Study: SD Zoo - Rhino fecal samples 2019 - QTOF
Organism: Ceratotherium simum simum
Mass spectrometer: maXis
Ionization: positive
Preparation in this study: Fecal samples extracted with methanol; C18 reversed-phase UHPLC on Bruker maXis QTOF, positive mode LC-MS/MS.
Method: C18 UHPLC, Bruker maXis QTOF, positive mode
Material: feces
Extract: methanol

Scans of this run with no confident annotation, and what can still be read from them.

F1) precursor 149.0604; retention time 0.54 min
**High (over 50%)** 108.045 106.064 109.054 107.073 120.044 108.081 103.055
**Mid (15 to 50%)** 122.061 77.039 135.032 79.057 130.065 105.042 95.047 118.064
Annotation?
Ion formula probably C9H9O2+. This ion alone may not settle the call. Some main peaks are unassigned, so the spectrum may be mixed.

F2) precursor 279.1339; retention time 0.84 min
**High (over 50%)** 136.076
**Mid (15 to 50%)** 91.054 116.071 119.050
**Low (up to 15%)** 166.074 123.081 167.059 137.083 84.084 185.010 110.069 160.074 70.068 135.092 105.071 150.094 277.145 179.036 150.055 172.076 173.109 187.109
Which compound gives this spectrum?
[M+H]+ of C14H18N2O4; a weak lead is tyrosyl-proline, NC(Cc1ccc(O)cc1)C(=O)N1CCCC1C(=O)O or something close to it. Confidence 0.58.
Chance of each structure for C14H18N2O4 [M+H]+: tyrosyl-proline, NC(Cc1ccc(O)cc1)C(=O)N1CCCC1C(=O)O (0.58); other (0.42)
Peak formulas, by exact mass: 187.109 C8H15N2O3+; 179.036 C9H7O4+; 173.109 C11H13N2+; 172.076 C11H10NO+; 166.074 C8H10N2O2+•; 150.055 C8H8NO2+; 137.083 C5H13O4+; 136.076 C8H10NO+; 135.092 C8H11N2+; 123.081 C8H11O+; 119.050 C8H7O+; 116.071 C5H10NO2+; 105.071 C8H9+; 91.054 C7H7+

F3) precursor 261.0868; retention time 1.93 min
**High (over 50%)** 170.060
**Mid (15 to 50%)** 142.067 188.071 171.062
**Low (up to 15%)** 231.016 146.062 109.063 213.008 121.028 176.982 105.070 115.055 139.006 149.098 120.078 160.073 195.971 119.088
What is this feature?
Tentatively O=C(O)C1Cc2c([nH]c3ccccc23)C(C(=O)O)N1 (C13H12N2O4, [M+H]+). Confidence 0.55.
Chance of each structure for C13H12N2O4 [M+H]+: O=C(O)C1Cc2c([nH]c3ccccc23)C(C(=O)O)N1 (0.55); other (0.45)
Peak formulas, by exact mass: 188.071 C11H10NO2+; 170.060 C8H10O4+•; 149.098 C10H13O+; 146.062 C9H8NO+; 142.067 C10H8N+; 121.028 C7H5O2+; 115.055 C9H7+; 105.070 C8H9+

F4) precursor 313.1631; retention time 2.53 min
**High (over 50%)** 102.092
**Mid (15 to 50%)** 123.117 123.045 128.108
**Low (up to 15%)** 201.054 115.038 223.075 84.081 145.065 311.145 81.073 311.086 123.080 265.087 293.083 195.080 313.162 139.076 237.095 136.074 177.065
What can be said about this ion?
Small ions: 84.081 C5H10N+.

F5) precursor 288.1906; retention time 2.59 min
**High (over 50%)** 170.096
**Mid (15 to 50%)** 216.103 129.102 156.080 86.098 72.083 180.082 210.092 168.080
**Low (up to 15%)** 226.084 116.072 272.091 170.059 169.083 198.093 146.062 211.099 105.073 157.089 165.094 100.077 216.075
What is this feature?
Small ions: 86.098 C5H12N+. Commonly read as 86.098 (leucine or isoleucine immonium), though other structures fit.

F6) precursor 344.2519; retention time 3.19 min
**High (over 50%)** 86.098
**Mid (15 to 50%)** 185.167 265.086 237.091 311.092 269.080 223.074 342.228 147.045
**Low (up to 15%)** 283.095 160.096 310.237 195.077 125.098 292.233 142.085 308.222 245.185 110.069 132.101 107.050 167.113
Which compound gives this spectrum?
Small ions: 125.098 C8H13O+.

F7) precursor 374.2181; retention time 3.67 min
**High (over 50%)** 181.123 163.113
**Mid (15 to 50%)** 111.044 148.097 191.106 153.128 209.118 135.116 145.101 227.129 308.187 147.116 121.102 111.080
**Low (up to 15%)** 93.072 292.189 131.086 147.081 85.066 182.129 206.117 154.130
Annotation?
Small ions: 148.097 C6H14NO3+, 131.086 C10H11+, 121.102 C9H13+.

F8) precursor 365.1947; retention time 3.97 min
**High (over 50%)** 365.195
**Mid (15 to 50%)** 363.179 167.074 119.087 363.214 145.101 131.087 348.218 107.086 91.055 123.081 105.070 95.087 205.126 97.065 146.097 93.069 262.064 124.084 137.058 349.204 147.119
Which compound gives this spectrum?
Ion formula probably C18H30NaO6+. A better scan would help confirm this.

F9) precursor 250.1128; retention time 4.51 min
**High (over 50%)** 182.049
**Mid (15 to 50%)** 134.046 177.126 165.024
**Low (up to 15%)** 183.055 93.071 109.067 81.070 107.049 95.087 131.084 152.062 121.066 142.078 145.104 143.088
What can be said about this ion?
Small ions: 95.087 C7H11+, 93.071 C7H9+, 81.070 C6H9+.

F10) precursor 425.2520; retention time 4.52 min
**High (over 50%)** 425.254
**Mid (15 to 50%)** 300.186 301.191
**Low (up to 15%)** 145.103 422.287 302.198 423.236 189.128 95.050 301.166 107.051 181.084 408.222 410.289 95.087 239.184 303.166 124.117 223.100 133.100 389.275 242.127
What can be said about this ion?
Precursor loses HCl to 389.275. Small ions: 145.103 C11H13+, 107.051 C7H7O+, 95.050 C6H7O+.
